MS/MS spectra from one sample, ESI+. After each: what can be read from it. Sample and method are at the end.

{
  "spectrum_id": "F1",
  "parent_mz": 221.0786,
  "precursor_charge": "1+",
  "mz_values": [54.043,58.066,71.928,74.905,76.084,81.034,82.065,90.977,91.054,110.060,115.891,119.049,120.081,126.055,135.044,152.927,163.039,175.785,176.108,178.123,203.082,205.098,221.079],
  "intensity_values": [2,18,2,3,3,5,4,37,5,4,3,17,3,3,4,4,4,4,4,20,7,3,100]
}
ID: Fragment formulas: 135.044 C8H7O2+, 119.049 C8H7O+, 91.054 C7H7+, 81.034 C5H5O+. Best ion formula, uncertain: C10H14NaO4+. Elutes at 2.5 min.

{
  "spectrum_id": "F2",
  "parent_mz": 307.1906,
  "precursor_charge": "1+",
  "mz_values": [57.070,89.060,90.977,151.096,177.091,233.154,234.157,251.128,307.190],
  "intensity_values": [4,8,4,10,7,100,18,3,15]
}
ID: Main product ions: 233.154 C15H21O2+, 177.091 C11H13O2+, 151.096 C6H15O4+. Best ion formula, uncertain: C18H27O4+. Elutes at 5.1 min.
Possible structures for C18H26O4 [M+H]+ (probability): 10% methyl 3-(3,5-ditert-butyl-4-hydroxyphenyl)-3-oxopropanoate, COC(=O)CC(=O)c1cc(C(C)(C)C)c(O)c(C(C)(C)C)c1; 90% none of these

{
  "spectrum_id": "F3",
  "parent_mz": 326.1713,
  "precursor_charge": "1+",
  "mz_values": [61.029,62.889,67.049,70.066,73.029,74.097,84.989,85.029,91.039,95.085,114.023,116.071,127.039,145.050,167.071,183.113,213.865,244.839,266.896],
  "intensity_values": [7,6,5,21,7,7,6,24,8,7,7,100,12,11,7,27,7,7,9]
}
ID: Composition C15H24N3O5+; not identified further. Likely class: Carboxylic acids and derivatives. This scan alone may not settle the call. Elutes at 1.4 min.
Possible structures (probability): 8% Glu-Val-Pro, CC(C)C(NC(=O)C(N)CCC(=O)O)C(=O)N1CCCC1C(=O)O as [M+H-H2O]+; 6% CC(C)C(NC(=O)C1CCC(=O)N1)C(=O)N1CCCC1C(=O)O as [M+H]+ (in silico); 86% none of these

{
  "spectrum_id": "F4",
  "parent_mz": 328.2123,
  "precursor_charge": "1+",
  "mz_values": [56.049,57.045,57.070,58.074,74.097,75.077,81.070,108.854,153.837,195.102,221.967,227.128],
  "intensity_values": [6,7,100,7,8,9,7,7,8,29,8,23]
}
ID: Main product ions: 227.128 C12H19O4+, 195.102 C11H15O3+, 81.070 C6H9+, 74.097 C4H12N+, 57.070 C4H9+, 56.049 C3H6N+. Best ion formula, uncertain: C17H30NO5+. Elutes at 5.3 min.

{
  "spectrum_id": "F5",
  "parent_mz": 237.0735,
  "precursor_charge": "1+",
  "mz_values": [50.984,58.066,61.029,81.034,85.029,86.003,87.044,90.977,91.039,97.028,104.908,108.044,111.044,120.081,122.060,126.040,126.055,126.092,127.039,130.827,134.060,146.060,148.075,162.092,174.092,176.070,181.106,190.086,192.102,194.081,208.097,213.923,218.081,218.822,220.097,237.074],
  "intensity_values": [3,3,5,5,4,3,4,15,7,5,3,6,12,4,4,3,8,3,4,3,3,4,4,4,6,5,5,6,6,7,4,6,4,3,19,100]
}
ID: By mass alone: 126.055 C6H8NO2+, 111.044 C6H7O2+, 108.044 C6H6NO+, 91.039 C3H7O3+, 61.029 C2H5O2+. Elutes at 0.9 min.

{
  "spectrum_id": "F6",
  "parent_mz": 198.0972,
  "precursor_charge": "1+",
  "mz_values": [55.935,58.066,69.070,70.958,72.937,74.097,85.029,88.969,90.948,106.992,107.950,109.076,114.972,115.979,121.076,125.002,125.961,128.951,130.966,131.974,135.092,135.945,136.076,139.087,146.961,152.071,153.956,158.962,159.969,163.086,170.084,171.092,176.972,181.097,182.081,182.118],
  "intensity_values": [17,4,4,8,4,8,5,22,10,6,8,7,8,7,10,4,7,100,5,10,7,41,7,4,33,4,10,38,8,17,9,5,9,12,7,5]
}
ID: Best ion formula, uncertain: C6H16NO6+. Another ion of the same compound would help confirm this. Some main peaks are unassigned, so the spectrum may be mixed. Elutes at 8.5 min.

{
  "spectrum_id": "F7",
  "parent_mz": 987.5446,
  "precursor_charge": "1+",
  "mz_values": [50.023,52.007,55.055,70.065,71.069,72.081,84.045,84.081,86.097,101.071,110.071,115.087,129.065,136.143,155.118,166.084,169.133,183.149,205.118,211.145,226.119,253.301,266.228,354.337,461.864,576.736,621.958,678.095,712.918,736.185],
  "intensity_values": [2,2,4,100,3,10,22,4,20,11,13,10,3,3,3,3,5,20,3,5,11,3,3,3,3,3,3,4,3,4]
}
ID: By mass alone: 110.071 C5H8N3+, 101.071 C4H9N2O+, 86.097 C5H12N+, 84.045 C4H6NO+, 70.065 C4H8N+. Elutes at 4.0 min.

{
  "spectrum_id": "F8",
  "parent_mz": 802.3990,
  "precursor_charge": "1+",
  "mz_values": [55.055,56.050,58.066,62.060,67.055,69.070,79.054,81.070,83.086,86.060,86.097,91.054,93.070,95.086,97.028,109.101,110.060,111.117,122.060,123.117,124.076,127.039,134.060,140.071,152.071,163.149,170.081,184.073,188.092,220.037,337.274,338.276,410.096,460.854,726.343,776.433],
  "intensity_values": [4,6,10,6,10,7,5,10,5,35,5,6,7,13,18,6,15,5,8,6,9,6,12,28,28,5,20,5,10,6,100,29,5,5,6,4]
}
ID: By mass alone: 170.081 C8H12NO3+, 152.071 C8H10NO2+, 140.071 C7H10NO2+, 97.028 C5H5O2+, 86.060 C4H8NO+. Elutes at 4.6 min.

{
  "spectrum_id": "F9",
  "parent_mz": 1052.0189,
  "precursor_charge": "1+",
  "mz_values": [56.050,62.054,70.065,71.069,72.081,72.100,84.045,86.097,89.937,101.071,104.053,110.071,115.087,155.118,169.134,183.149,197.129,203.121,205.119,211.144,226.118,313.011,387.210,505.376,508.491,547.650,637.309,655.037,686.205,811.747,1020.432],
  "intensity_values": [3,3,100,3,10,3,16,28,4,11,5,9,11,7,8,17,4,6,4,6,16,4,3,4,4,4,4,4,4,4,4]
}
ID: By mass alone: 115.087 C5H11N2O+, 101.071 C4H9N2O+, 86.097 C5H12N+, 84.045 C4H6NO+, 70.065 C4H8N+. Elutes at 4.1 min.

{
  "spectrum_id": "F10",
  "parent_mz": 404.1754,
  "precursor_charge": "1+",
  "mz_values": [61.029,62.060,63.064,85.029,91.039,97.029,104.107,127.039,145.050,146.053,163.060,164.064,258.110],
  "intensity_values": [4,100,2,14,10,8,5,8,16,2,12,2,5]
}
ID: By mass alone: 163.060 C6H11O5+, 145.050 C6H9O4+, 91.039 C3H7O3+, 85.029 C4H5O2+, 62.060 C2H8NO+. Formula candidates: C14H30NO12+ 0.21. Elutes at 0.3 min.

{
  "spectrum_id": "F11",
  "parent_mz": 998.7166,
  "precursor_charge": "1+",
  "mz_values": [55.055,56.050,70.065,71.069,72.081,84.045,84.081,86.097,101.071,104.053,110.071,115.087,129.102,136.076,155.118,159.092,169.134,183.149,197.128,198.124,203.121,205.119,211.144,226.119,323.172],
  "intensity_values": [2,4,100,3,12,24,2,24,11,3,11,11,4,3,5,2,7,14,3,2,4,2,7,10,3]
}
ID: By mass alone: 110.071 C5H8N3+, 86.097 C5H12N+, 84.045 C4H6NO+, 72.081 C4H10N+, 70.065 C4H8N+. Elutes at 4.1 min.

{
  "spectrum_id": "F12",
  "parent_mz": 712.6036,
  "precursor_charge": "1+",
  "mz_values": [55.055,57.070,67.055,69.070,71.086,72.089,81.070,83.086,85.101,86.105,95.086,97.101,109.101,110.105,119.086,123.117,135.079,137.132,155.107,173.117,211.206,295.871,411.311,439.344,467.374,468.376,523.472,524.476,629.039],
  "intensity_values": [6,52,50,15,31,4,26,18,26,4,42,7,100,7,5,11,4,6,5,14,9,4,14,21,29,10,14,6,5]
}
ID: By mass alone: 109.101 C8H13+, 95.086 C7H11+, 81.070 C6H9+, 71.086 C5H11+, 67.055 C5H7+. Elutes at 7.9 min.

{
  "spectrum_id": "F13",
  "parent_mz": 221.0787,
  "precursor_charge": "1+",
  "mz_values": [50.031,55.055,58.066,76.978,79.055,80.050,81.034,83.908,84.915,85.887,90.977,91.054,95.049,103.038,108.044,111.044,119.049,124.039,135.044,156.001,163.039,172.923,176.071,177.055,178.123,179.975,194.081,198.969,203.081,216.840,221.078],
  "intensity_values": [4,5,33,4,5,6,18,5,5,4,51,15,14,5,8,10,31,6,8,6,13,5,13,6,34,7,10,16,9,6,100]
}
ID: Composition C10H14NaO4+; not identified further. Another ion of the same compound would help confirm this. Elutes at 1.7 min.

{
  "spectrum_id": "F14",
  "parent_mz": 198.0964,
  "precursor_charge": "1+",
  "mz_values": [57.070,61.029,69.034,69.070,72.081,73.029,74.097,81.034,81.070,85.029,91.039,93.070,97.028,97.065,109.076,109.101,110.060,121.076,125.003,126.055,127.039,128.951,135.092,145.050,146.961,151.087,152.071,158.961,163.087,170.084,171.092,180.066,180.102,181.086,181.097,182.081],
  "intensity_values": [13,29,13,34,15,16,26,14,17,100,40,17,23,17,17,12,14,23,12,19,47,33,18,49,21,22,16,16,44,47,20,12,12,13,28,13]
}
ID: By mass alone: 91.039 C3H7O3+, 81.070 C6H9+, 74.097 C4H12N+, 69.070 C5H9+, 61.029 C2H5O2+. Elutes at 1.1 min.

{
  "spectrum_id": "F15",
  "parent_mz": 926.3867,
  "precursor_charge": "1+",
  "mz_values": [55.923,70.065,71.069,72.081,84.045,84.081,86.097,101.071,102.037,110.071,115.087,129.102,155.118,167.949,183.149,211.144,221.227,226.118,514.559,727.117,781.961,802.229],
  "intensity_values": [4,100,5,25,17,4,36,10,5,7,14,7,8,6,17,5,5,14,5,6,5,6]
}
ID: By mass alone: 115.087 C5H11N2O+, 86.097 C5H12N+, 84.045 C4H6NO+, 72.081 C4H10N+, 70.065 C4H8N+. Elutes at 4.0 min.

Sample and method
Species: Homo sapiens
Instrument: Q Exactive
Material: human milk
Tags: Human milk, Breastmilk
Accession: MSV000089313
